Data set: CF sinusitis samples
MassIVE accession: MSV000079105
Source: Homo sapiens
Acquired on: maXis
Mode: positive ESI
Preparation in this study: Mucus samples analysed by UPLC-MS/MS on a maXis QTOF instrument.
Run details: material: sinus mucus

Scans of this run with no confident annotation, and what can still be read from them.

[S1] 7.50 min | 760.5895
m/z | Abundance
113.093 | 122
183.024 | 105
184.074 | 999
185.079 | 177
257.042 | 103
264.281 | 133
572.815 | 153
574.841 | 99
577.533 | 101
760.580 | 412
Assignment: Probably PC 34:1, C42H82NO8P, as [M+H]+. Estimated probability 0.75.
Peaks: 577.533 C34H74O4P+ (loss of C8H9NO4); 184.074 C5H15NO4P+

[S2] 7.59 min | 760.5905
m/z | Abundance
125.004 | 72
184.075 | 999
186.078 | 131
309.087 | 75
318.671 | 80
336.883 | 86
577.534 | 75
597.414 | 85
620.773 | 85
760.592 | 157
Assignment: Probably PC 34:1, C42H82NO8P, as [M+H]+. Estimated probability 0.75.
Peaks: 760.592 precursor; 184.075 C5H15NO4P+

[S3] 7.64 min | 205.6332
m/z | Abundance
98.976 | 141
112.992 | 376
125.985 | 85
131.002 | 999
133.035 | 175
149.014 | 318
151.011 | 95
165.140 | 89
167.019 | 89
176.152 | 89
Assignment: No formula scored well. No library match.

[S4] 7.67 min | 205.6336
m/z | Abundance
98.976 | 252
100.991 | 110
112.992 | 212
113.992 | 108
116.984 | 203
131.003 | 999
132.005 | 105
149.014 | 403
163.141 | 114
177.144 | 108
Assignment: No formula scored well. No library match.

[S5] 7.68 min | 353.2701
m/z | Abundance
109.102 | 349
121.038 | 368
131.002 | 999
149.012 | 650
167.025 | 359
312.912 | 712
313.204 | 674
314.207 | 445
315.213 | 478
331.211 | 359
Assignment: Best ion formula, uncertain: C19H38NaO4+. This ion alone may not settle the call. Much of the strong signal is not assigned to this ion.

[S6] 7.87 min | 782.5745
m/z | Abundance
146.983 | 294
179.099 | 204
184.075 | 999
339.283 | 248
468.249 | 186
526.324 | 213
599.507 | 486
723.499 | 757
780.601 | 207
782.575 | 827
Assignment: Probably PC 36:4, C44H80NO8P, as [M+H]+. Estimated probability 0.90.
Peaks: 782.575 precursor; 723.499 C41H72O8P+ (loss of C3H9N); 599.507 C39H67O4+ (loss of C5H14NO4P); 184.075 C5H15NO4P+

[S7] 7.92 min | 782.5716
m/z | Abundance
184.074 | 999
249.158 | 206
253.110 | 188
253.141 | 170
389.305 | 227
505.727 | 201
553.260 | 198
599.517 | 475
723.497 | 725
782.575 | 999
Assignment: Best ion formula, uncertain: C44H81NO8P+. A better scan would help confirm this.

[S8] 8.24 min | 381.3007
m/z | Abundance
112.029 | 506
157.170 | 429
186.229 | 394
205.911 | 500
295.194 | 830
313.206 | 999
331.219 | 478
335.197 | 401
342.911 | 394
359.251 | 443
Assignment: Best ion formula, uncertain: C21H42NaO4+. This ion alone may not settle the call. Much of the strong signal is not assigned to this ion.

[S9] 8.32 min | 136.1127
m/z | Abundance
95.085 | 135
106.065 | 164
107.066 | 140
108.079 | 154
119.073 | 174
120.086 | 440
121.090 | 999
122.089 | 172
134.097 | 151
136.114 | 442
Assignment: Ion formula C9H14N+; adduct and structure open. A better scan would help confirm this.

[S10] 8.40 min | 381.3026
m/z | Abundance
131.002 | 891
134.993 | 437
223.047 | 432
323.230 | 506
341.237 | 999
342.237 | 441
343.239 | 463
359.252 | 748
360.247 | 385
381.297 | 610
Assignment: Best ion formula, uncertain: C21H42NaO4+. This ion alone may not settle the call. Much of the strong signal is not assigned to this ion.

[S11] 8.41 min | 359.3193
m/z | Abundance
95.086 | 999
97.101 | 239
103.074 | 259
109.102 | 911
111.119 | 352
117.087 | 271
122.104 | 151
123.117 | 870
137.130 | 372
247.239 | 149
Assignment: Ion formula C21H43O4+; adduct and structure open.

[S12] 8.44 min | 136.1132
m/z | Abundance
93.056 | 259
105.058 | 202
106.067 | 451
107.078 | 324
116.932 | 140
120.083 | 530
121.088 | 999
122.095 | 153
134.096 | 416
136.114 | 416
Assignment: Ion formula C9H14N+; adduct and structure open. A better scan would help confirm this.

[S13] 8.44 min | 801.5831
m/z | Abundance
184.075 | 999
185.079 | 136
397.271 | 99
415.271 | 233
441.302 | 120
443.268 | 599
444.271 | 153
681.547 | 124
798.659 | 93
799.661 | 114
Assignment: Best ion formula, uncertain: C43H82N2O9P+.
Peaks: 397.271 C21H37N2O5+; 184.075 C5H15NO4P+

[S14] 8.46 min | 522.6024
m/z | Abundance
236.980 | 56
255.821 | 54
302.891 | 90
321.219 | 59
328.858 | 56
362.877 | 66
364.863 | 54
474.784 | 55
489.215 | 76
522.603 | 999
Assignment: Best ion formula, uncertain: C36H76N+. A better scan would help confirm this.

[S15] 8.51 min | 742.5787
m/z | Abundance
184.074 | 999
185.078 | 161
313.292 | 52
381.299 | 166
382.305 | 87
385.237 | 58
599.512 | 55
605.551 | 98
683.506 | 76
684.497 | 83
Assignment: Ion C42H81NO7P+, likely [M+H]+ of C42H80NO7P; structure open. Class: Glycerophospholipids. Estimated probability 0.96.
Peaks: 684.497 C38H71NO7P+ (loss of C4H10); 683.506 C39H72O7P+ (loss of C3H9N); 605.551 C39H73O4+ (loss of C3H8NO3P); 184.074 C5H15NO4P+

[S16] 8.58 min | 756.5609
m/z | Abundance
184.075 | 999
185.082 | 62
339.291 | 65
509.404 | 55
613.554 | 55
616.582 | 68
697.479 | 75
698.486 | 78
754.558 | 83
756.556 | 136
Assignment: Probably PC 34:3, C42H78NO8P, as [M+H]+. Estimated probability 0.82.
Peaks: 756.556 precursor; 339.291 C21H39O3+; 185.082 C9H13O4+; 184.075 C5H15NO4P+

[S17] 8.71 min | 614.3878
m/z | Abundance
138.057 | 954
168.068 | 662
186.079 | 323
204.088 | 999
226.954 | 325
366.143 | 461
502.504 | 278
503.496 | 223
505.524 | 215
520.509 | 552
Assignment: No formula scored well. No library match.

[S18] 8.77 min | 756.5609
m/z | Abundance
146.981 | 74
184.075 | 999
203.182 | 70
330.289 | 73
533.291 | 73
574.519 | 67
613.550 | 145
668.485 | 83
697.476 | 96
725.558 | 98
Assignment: Probably PC 34:3, C42H78NO8P, as [M+H]+. Estimated probability 0.83.
Peaks: 668.485 C41H67NO4P+ (loss of CH12O4); 203.182 C15H23+; 184.075 C5H15NO4P+

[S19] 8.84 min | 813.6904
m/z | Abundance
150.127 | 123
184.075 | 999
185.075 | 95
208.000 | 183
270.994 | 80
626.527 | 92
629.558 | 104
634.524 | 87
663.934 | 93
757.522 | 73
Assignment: Probably SM 42:2;O2, C47H93N2O6P, as [M+H]+. Estimated probability 0.75.
Peaks: 184.075 C5H15NO4P+

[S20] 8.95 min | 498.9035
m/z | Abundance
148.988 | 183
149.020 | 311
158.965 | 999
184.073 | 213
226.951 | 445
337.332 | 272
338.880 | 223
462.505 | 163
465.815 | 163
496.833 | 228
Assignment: Likely inorganic or metal-containing ion. Estimated probability 0.65.

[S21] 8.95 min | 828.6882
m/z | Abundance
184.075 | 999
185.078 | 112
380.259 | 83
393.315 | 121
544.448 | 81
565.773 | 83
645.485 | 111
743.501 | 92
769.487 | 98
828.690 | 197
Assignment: Best ion formula, uncertain: C48H95NO7P+.

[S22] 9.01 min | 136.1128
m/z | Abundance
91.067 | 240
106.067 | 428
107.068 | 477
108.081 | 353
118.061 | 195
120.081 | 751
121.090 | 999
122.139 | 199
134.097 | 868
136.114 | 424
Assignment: Ion formula C9H14N+; adduct and structure open. A better scan would help confirm this.

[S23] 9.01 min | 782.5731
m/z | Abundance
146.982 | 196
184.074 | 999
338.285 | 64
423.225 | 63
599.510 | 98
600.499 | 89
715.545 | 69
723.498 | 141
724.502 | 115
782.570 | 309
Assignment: Ion C44H81NO8P+, likely [M+H]+ of C44H80NO8P; structure open. Class: Glycerophospholipids. Estimated probability 0.90.
Peaks: 782.570 precursor; 723.498 C41H72O8P+ (loss of C3H9N); 184.074 C5H15NO4P+

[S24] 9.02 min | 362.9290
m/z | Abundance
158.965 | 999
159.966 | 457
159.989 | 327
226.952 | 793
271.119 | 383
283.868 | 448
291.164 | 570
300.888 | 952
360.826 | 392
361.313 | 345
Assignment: Likely inorganic or metal-containing ion. Estimated probability 0.65.

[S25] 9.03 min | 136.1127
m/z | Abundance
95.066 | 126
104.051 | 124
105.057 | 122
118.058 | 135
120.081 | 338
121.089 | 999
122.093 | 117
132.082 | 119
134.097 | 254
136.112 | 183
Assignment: Ion formula C9H14N+; adduct and structure open. A better scan would help confirm this. Estimated probability 0.97.
Peaks: 136.112 precursor; 121.089 C8H11N+•; 120.081 C8H10N+ (loss of CH4)

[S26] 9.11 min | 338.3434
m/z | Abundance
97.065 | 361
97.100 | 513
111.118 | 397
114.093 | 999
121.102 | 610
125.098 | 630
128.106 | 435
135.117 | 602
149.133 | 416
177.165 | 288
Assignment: Best ion formula, uncertain: C22H44NO+. Much of the strong signal is not assigned to this ion.

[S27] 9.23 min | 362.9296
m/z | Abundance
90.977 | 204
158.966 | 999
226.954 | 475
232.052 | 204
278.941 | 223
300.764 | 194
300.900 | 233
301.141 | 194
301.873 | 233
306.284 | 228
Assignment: Likely inorganic or metal-containing ion. A better scan would help confirm this. Estimated probability 0.78.

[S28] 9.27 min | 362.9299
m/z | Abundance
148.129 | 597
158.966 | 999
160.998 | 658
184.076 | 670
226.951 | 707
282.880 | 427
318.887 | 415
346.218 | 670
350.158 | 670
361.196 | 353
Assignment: Likely inorganic or metal-containing ion. A better scan would help confirm this. Estimated probability 0.78.

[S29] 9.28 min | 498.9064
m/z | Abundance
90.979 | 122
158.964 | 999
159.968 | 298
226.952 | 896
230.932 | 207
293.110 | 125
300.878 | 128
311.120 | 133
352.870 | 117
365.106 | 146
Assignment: Likely inorganic or metal-containing ion. A better scan would help confirm this. Estimated probability 0.63.

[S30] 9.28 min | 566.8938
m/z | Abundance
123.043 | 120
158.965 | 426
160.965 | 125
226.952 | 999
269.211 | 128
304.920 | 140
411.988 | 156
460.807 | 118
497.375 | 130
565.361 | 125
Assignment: Likely inorganic or metal-containing ion. Estimated probability 0.65.

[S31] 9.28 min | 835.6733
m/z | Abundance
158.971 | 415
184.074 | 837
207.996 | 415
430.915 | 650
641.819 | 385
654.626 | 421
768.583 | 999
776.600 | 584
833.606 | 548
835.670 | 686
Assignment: Best ion formula, uncertain: C47H93N2NaO6P+. This ion alone may not settle the call. Much of the strong signal is not assigned to this ion.

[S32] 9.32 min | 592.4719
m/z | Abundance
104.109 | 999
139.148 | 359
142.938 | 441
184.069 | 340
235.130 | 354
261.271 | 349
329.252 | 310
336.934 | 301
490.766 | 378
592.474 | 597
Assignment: Best ion formula, uncertain: C32H67NO6P+. A better scan would help confirm this. Much of the strong signal is not assigned to this ion.

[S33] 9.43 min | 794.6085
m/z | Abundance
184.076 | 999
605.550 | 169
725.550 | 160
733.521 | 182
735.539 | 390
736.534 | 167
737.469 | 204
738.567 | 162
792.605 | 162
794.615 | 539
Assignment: A weak lead: PC O-38:5, C46H84NO7P, [M+H]+. A better scan would help confirm this. Estimated probability 0.65.
Peaks: 794.615 precursor; 736.534 C42H75NO7P+ (loss of C4H10); 735.539 C43H76O7P+ (loss of C3H9N); 725.550 C42H78O7P+ (loss of C4H7N); 605.550 C39H73O4+ (loss of C7H12NO3P); 184.076 C12H10NO+

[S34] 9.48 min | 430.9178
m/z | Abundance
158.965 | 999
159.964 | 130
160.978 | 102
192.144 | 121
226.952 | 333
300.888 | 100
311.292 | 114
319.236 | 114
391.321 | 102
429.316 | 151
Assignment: Likely inorganic or metal-containing ion. Estimated probability 0.80.
